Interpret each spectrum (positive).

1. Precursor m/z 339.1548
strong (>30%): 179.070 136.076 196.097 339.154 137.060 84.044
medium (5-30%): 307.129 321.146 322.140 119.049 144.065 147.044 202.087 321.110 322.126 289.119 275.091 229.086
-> [M+H]+ of C16H22N2O6; a weak lead is COC(=O)C(N)CCC(=O)NC(Cc1ccc(O)cc1)C(=O)OC or something close to it. Estimated probability 0.52. Elutes at 330 s.
Fragment ions: 84.044 C4H6NO+; 119.049 C8H7O+; 136.076 C8H10NO+; 137.060 C8H9O2+; 144.065 C6H10NO3+; 147.044 C9H7O2+; 179.070 C10H11O3+; 196.097 C10H14NO3+; 202.087 C12H12NO2+; 229.086 C14H13O3+; 275.091 C15H15O5+; 289.119 C15H17N2O4+; 307.129 C15H19N2O5+; 339.154 precursor
Possible structures for C16H22N2O6 [M+H]+ (probability): COC(=O)C(N)CCC(=O)NC(Cc1ccc(O)cc1)C(=O)OC 27%; something else 73%

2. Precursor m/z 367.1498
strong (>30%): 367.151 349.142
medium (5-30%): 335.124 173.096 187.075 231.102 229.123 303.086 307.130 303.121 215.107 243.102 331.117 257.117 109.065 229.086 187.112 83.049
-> Tentative composition C17H23N2O7+. A better scan would help confirm this. Estimated probability 0.74. Elutes at 331 s.
Fragment ions: 83.049 C5H7O+; 109.065 C7H9O+; 173.096 C12H13O+; 187.075 C12H11O2+; 187.112 C13H15O+; 215.107 C14H15O2+; 229.086 C14H13O3+; 229.123 C15H17O2+; 231.102 C14H15O3+; 243.102 C15H15O3+; 257.117 C16H17O3+; 303.086 C16H15O6+; 335.124 C16H19N2O6+; 367.151 precursor

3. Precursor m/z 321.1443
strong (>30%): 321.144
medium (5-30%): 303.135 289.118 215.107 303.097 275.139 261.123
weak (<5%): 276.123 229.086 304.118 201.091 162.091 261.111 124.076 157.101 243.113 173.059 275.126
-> The ion is C16H21N2O5+. Estimated probability 0.94. Elutes at 332 s.
Fragment ions: 124.076 C7H10NO+; 157.101 C12H13+; 162.091 C10H12NO+; 173.059 C11H9O2+; 201.091 C13H13O2+; 215.107 C14H15O2+; 229.086 C14H13O3+; 243.113 C14H15N2O2+; 261.123 C14H17N2O3+; 275.139 C15H19N2O3+; 276.123 C15H18NO4+; 289.118 C15H17N2O4+; 304.118 C16H18NO5+; 321.144 precursor
Possible structures for C16H22N2O6 [M+H-H2O]+ (probability): Pyriferine b, C=C1CCC(OC)C(=O)C1=C(O)C1(C)NC(=O)CCC(N)C(=O)O1 30%; something else 70%

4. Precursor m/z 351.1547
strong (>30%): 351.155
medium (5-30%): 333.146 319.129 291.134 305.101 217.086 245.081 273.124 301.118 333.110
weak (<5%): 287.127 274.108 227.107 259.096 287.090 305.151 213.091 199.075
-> The ion is C17H23N2O6+. Estimated probability 1.00. Elutes at 338 s.
Fragment ions: 199.075 C13H11O2+; 213.091 C14H13O2+; 217.086 C13H13O3+; 227.107 C15H15O2+; 245.081 C14H13O4+; 259.096 C15H15O4+; 273.124 C15H17N2O3+; 274.108 C15H16NO4+; 291.134 C15H19N2O4+; 301.118 C16H17N2O4+; 305.101 C16H17O6+; 305.151 C16H21N2O4+; 319.129 C16H19N2O5+; 351.155 precursor

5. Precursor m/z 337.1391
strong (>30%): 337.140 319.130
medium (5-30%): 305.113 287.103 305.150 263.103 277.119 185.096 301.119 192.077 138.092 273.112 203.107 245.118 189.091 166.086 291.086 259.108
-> The ion is C16H21N2O6+. Estimated probability 0.95. Elutes at 340 s.
Fragment ions: 138.092 C8H12NO+; 166.086 C9H12NO2+; 185.096 C13H13O+; 189.091 C12H13O2+; 203.107 C13H15O2+; 245.118 C15H17O3+; 259.108 C14H15N2O3+; 263.103 C13H15N2O4+; 277.119 C14H17N2O4+; 287.103 C15H15N2O4+; 291.086 C15H15O6+; 305.113 C15H17N2O5+; 337.140 precursor

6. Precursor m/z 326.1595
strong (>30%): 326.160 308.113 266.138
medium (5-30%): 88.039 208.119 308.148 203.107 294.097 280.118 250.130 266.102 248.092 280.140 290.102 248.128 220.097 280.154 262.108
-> The ion is C16H24NO6+. A better scan would help confirm this. Estimated probability 0.94. Elutes at 344 s.
Fragment ions: 88.039 C3H6NO2+; 203.107 C13H15O2+; 208.119 C8H18NO5+; 220.097 C12H14NO3+; 248.092 C13H14NO4+; 248.128 C14H18NO3+; 262.108 C14H16NO4+; 266.102 C13H16NO5+; 266.138 C14H20NO4+; 280.118 C14H18NO5+; 280.154 C15H22NO4+; 308.148 C16H22NO5+; 326.160 precursor

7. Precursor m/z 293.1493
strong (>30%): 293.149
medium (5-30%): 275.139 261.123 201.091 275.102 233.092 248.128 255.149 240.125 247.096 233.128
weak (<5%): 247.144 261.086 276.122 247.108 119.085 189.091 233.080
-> The ion is C15H21N2O4+. A better scan would help confirm this. Estimated probability 0.91. Elutes at 345 s.
Fragment ions: 119.085 C9H11+; 189.091 C12H13O2+; 201.091 C13H13O2+; 233.080 C13H13O4+; 233.092 C12H13N2O3+; 233.128 C13H17N2O2+; 240.125 C15H16N2O+•; 247.096 C14H15O4+; 247.108 C13H15N2O3+; 247.144 C14H19N2O2+; 248.128 C14H18NO3+; 261.123 C14H17N2O3+; 275.139 C15H19N2O3+; 276.122 C15H18NO4+; 293.149 precursor

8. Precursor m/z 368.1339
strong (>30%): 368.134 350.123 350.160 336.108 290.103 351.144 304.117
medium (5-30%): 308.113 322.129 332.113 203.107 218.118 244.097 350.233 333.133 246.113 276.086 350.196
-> Likely formula C17H21NO8 ([M+H]+, ion C17H22NO8+). Estimated probability 0.84. Elutes at 353 s.
Fragment ions: 203.107 C13H15O2+; 218.118 C13H16NO2+; 244.097 C14H14NO3+; 246.113 C14H16NO3+; 276.086 C14H14NO5+; 290.103 C15H16NO5+; 304.117 C16H18NO5+; 308.113 C15H18NO6+; 322.129 C16H20NO6+; 332.113 C17H18NO6+; 336.108 C16H18NO7+; 350.123 C17H20NO7+; 368.134 precursor

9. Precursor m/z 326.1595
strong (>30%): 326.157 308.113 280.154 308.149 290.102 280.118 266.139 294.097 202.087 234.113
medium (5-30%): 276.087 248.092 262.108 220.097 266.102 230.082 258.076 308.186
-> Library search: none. Formula: undetermined. Neutral losses: H2O to 308.149, CH2O2 to 280.154, C2H6O to 280.118, C2H4O2 to 266.139. Elutes at 364 s.

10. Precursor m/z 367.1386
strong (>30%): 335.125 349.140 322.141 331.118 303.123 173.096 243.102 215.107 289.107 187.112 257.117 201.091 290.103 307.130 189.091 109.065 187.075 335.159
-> Likely formula C18H22O8 ([M+H]+, ion C18H23O8+). Estimated probability 0.83. Elutes at 378 s.
Fragment ions: 109.065 C7H9O+; 173.096 C12H13O+; 187.075 C12H11O2+; 187.112 C13H15O+; 189.091 C12H13O2+; 201.091 C13H13O2+; 215.107 C14H15O2+; 243.102 C15H15O3+; 257.117 C16H17O3+; 289.107 C16H17O5+; 303.123 C17H19O5+; 322.141 C17H22O6+•; 331.118 C18H19O6+
Possible structures for C18H22O8 [M+H]+ (probability): CC(O)C1OC(=O)CC2=C1C(O)C1OC(=O)C3(C)C(O)C4OC4C2(C)C13 7%; CCC1OC(=O)C=C2C3(C)C(O)C(O)C(O)C4(C)C(=O)OC(C43)C3OC213 (in silico) 3%; something else 90%

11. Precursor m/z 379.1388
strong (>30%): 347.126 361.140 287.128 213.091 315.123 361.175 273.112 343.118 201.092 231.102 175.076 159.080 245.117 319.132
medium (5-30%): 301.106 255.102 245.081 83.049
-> Tentative composition C19H23O8+. Estimated probability 0.84. Elutes at 378 s.
Fragment ions: 83.049 C5H7O+; 159.080 C11H11O+; 175.076 C11H11O2+; 201.092 C13H13O2+; 213.091 C14H13O2+; 231.102 C14H15O3+; 245.081 C14H13O4+; 245.117 C15H17O3+; 255.102 C16H15O3+; 273.112 C16H17O4+; 287.128 C17H19O4+; 315.123 C18H19O5+; 343.118 C19H19O6+
Possible structures for C19H22O8 [M+H]+ (probability): CC(=O)OCC12CC(=O)C(C)=CC1OC1C(=O)C(OC(C)=O)C2(C)C12CO2 10%; something else 90%

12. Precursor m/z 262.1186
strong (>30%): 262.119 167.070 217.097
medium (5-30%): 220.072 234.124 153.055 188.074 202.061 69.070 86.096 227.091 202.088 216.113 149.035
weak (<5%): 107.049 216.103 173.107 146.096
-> [M+H]+ of C13H15N3O3; probably Imazapyr, CC(C)C1(C)NC(c2ncccc2C(=O)O)=NC1=O or a near isomer. Estimated probability 0.77. Elutes at 379 s.
Fragment ions: 69.070 C5H9+; 86.096 C5H12N+; 107.049 C7H7O+; 146.096 C10H12N+; 149.035 C7H5N2O2+; 153.055 C8H9O3+; 167.070 C9H11O3+; 173.107 C11H13N2+; 202.061 C10H8N3O2+; 216.113 C12H14N3O+; 217.097 C12H13N2O2+; 220.072 C10H10N3O3+; 234.124 C12H16N3O2+; 262.119 precursor
Possible structures for C13H15N3O3 [M+H]+ (probability): Imazapyr, CC(C)C1(C)NC(c2ncccc2C(=O)O)=NC1=O 25%; something else 75%

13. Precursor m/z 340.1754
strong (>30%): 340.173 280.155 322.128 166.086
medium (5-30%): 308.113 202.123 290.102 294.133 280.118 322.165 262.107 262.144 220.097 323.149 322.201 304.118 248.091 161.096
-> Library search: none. Formula: undetermined. Neutral losses: NH3 to 323.149, H2O to 322.165, C2H6O to 294.133, C2H4O2 to 280.155. By mass alone: 166.086 C9H12NO2+. Elutes at 384 s.

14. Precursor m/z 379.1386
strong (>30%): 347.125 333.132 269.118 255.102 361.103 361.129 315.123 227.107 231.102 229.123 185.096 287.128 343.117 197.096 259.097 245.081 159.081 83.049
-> Likely formula C19H22O8 ([M+H]+, ion C19H23O8+). Estimated probability 0.84. Elutes at 384 s.
Fragment ions: 83.049 C5H7O+; 159.081 C11H11O+; 185.096 C13H13O+; 197.096 C14H13O+; 227.107 C15H15O2+; 229.123 C15H17O2+; 231.102 C14H15O3+; 245.081 C14H13O4+; 255.102 C16H15O3+; 259.097 C15H15O4+; 269.118 C17H17O3+; 287.128 C17H19O4+; 315.123 C18H19O5+; 333.132 C18H21O6+; 343.117 C19H19O6+; 361.129 C19H21O7+

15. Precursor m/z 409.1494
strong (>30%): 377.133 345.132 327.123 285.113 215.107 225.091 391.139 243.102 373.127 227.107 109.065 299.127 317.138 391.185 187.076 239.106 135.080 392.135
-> Likely formula C20H24O9 ([M+H]+, ion C20H25O9+). Estimated probability 1.00. Elutes at 387 s.
Fragment ions: 109.065 C7H9O+; 135.080 C9H11O+; 187.076 C12H11O2+; 215.107 C14H15O2+; 225.091 C15H13O2+; 227.107 C15H15O2+; 239.106 C16H15O2+; 243.102 C15H15O3+; 285.113 C17H17O4+; 299.127 C18H19O4+; 317.138 C18H21O5+; 327.123 C19H19O5+; 345.132 C19H21O6+; 391.139 C20H23O8+
Possible structures for C20H24O9 [M+H]+ (probability): Eurycomanone, C=C1C(O)C2(O)OCC34C(CC5C(C)=CC(=O)C(O)C5(C)C23)OC(=O)C(O)C14O 44%; CC1C(=O)OC2C(O)C34C5CC(C(C)(C)C)C36CC(=O)OC6OC4(C(=O)O5)C12O 16%; CC1C(=O)OC2CC34C5OC(=O)C3(OC3OC(=O)C(O)C34C(C(C)(C)C)C5O)C21 7%; something else 33%

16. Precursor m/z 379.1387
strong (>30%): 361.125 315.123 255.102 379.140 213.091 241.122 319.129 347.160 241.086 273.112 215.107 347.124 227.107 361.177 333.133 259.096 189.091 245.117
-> Likely formula C19H22O8 ([M+H]+, ion C19H23O8+). Estimated probability 0.84. Elutes at 391 s.
Fragment ions: 189.091 C12H13O2+; 213.091 C14H13O2+; 215.107 C14H15O2+; 227.107 C15H15O2+; 241.086 C15H13O3+; 241.122 C16H17O2+; 245.117 C15H17O3+; 255.102 C16H15O3+; 259.096 C15H15O4+; 273.112 C16H17O4+; 315.123 C18H19O5+; 333.133 C18H21O6+; 379.140 precursor

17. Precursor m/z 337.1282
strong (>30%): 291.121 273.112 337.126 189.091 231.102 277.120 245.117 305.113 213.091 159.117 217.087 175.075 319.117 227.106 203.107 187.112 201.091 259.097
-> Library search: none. Formula: undetermined. Neutral losses: H2O to 319.117, CH2O2 + H2O to 273.112, C6H10O5 to 175.075. By mass alone: 159.117 C12H15+. Elutes at 409 s.

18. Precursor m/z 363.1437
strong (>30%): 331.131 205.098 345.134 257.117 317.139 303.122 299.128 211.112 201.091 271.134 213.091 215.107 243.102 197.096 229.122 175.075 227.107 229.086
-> Likely formula C19H22O7 ([M+H]+, ion C19H23O7+). Estimated probability 0.91. Elutes at 411 s.
Fragment ions: 175.075 C11H11O2+; 197.096 C14H13O+; 201.091 C13H13O2+; 211.112 C15H15O+; 213.091 C14H13O2+; 215.107 C14H15O2+; 227.107 C15H15O2+; 229.086 C14H13O3+; 229.122 C15H17O2+; 243.102 C15H15O3+; 257.117 C16H17O3+; 271.134 C17H19O3+; 299.128 C18H19O4+; 303.122 C17H19O5+; 317.139 C18H21O5+; 345.134 C19H21O6+

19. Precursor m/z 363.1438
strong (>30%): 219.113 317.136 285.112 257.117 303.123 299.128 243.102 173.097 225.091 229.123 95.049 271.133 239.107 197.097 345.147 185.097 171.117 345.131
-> Likely formula C19H22O7 ([M+H]+, ion C19H23O7+). Estimated probability 0.89. Elutes at 418 s.
Fragment ions: 95.049 C6H7O+; 171.117 C13H15+; 173.097 C12H13O+; 185.097 C13H13O+; 197.097 C14H13O+; 225.091 C15H13O2+; 229.123 C15H17O2+; 239.107 C16H15O2+; 243.102 C15H15O3+; 257.117 C16H17O3+; 271.133 C17H19O3+; 285.112 C17H17O4+; 299.128 C18H19O4+; 303.123 C17H19O5+
Possible structures for C19H22O7 [M+H]+ (probability): Nagilactone C, CC(C)c1oc(=O)cc2c1C(O)C1OC(=O)C3(C)C(O)C4OC4C2(C)C13 12%; something else 88%

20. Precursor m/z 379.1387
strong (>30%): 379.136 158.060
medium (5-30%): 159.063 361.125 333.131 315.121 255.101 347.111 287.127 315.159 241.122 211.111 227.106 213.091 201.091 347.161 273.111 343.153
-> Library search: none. Formula: undetermined. Elutes at 421 s.

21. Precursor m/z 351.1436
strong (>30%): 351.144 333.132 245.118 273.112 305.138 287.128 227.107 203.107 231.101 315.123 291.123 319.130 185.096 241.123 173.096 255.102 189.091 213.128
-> Likely formula C18H22O7 ([M+H]+, ion C18H23O7+). Estimated probability 0.93. Elutes at 434 s.
Fragment ions: 173.096 C12H13O+; 185.096 C13H13O+; 189.091 C12H13O2+; 203.107 C13H15O2+; 213.128 C15H17O+; 227.107 C15H15O2+; 231.101 C14H15O3+; 241.123 C16H17O2+; 245.118 C15H17O3+; 255.102 C16H15O3+; 273.112 C16H17O4+; 287.128 C17H19O4+; 291.123 C16H19O5+; 305.138 C17H21O5+; 315.123 C18H19O5+; 351.144 precursor

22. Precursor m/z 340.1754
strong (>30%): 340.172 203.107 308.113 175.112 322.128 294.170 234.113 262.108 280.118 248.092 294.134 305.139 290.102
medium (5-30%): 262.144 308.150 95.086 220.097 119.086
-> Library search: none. Formula: undetermined. Neutral losses: CH4O to 308.150, H2O + NH3 to 305.139, CH2O2 to 294.170, C2H6O to 294.134. By mass alone: 119.086 C9H11+, 95.086 C7H11+. Elutes at 437 s.

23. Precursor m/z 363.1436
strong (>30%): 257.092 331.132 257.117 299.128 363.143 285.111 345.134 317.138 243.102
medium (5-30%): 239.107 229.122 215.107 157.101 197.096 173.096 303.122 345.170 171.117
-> Likely formula C19H22O7 ([M+H]+, ion C19H23O7+). Estimated probability 0.95. Elutes at 438 s.
Fragment ions: 157.101 C12H13+; 171.117 C13H15+; 173.096 C12H13O+; 197.096 C14H13O+; 215.107 C14H15O2+; 229.122 C15H17O2+; 239.107 C16H15O2+; 243.102 C15H15O3+; 257.117 C16H17O3+; 299.128 C18H19O4+; 303.122 C17H19O5+; 317.138 C18H21O5+; 345.134 C19H21O6+; 363.143 precursor

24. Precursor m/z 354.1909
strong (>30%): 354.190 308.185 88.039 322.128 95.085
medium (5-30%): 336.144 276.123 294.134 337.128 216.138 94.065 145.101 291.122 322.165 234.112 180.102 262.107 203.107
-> Likely formula C18H27NO6 ([M+H]+, ion C18H28NO6+). Estimated probability 0.86. Elutes at 438 s.
Fragment ions: 88.039 C3H6NO2+; 94.065 C6H8N+; 95.085 C7H11+; 145.101 C11H13+; 180.102 C10H14NO2+; 203.107 C13H15O2+; 216.138 C14H18NO+; 234.112 C13H16NO3+; 276.123 C15H18NO4+; 291.122 C16H19O5+; 294.134 C15H20NO5+; 308.185 C17H26NO4+; 322.165 C17H24NO5+; 354.190 precursor

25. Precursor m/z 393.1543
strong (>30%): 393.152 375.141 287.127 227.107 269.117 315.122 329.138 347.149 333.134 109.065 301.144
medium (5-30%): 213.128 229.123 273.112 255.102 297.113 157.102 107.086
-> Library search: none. Formula: undetermined. Neutral losses: CH2O2 to 347.149, C2H4O2 to 333.134, CH2O2 + H2O to 329.138. By mass alone: 157.102 C12H13+, 109.065 C7H9O+, 107.086 C8H11+. Elutes at 462 s.

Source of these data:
Listed for the study as a whole: Synechococcus, environmental samples
MS platform: Q Exactive
Preparation in this study: Positive mode LC-MS/MS on a Q Exactive; marine dissolved organic matter and algal extracts.
Method: positive mode MS/MS, Q Exactive
Dataset: DOM Interlab-LCMS 2021 - lab22
